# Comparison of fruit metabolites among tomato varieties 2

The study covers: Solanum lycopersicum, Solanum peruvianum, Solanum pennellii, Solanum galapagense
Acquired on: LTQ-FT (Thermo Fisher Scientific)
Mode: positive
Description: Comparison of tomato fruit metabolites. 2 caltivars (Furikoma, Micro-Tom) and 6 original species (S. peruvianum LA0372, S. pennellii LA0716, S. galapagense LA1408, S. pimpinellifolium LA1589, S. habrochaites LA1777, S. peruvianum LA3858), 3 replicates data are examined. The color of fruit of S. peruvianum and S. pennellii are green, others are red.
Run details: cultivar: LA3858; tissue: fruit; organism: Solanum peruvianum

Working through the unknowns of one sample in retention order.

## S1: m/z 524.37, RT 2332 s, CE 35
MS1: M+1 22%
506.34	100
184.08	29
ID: Ion formula probably C26H55NO7P+. This scan alone may not settle the call.

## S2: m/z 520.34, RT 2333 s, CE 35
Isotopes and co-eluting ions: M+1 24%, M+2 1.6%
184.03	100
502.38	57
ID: A weak lead: LPC 18:2, C26H50NO7P, [M+H]+. This scan alone may not settle the call.

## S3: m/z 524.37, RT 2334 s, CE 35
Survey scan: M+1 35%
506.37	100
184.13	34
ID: Ion formula probably C26H55NO7P+. This scan alone may not settle the call.

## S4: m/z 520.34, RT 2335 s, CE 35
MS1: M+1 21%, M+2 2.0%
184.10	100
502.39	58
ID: Ion formula probably C26H51NO7P+. This scan alone may not settle the call.

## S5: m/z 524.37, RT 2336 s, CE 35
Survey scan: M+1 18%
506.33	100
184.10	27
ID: Ion formula probably C26H55NO7P+. This scan alone may not settle the call.

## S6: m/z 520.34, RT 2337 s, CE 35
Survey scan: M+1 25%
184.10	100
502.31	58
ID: Ion formula probably C26H51NO7P+. This scan alone may not settle the call.

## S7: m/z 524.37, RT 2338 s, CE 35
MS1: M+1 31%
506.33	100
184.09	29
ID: Composition C26H55NO7P+; not identified further. This scan alone may not settle the call.

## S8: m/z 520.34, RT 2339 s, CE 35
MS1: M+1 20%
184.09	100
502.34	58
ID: C26H51NO7P+; most likely C26H50NO7P as [M+H]+. No structure assigned. This scan alone may not settle the call.

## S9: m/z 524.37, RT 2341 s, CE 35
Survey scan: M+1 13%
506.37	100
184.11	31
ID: Composition C26H55NO7P+; not identified further. This scan alone may not settle the call.

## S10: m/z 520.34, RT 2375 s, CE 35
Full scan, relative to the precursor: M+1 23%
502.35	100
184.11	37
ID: Ion formula probably C26H51NO7P+. This scan alone may not settle the call.

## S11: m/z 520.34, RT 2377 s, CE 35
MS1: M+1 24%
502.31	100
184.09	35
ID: Ion formula probably C26H51NO7P+. This scan alone may not settle the call.

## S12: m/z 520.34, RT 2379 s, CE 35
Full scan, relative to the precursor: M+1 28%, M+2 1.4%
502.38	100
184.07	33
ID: Ion formula probably C26H51NO7P+.

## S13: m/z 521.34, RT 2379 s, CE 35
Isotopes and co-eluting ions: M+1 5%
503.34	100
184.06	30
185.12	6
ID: Ion formula probably C26H51NO7P+. The selected precursor is its M+1 isotope peak.

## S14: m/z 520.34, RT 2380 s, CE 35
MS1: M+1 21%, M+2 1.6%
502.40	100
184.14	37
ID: Ion formula probably C26H51NO7P+. This scan alone may not settle the call.

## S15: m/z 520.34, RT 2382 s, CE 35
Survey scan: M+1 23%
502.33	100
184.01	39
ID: Ion formula probably C26H51NO7P+. This scan alone may not settle the call.

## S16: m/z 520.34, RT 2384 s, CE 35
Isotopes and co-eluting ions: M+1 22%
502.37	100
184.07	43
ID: Ion formula probably C26H51NO7P+.

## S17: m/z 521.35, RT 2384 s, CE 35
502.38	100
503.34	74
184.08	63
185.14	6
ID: Ion formula probably C26H51NO7P+. The selected precursor is its M+1 isotope peak.

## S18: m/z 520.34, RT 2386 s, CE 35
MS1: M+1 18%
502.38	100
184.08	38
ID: Ion formula probably C26H51NO7P+. This scan alone may not settle the call.

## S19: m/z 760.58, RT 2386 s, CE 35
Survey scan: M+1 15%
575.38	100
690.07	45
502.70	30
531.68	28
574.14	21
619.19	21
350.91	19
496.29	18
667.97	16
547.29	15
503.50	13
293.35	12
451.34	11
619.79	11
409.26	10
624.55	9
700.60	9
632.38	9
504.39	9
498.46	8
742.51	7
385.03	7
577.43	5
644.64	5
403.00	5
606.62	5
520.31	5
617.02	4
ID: Ion formula probably C42H83NO8P+. This scan alone may not settle the call.
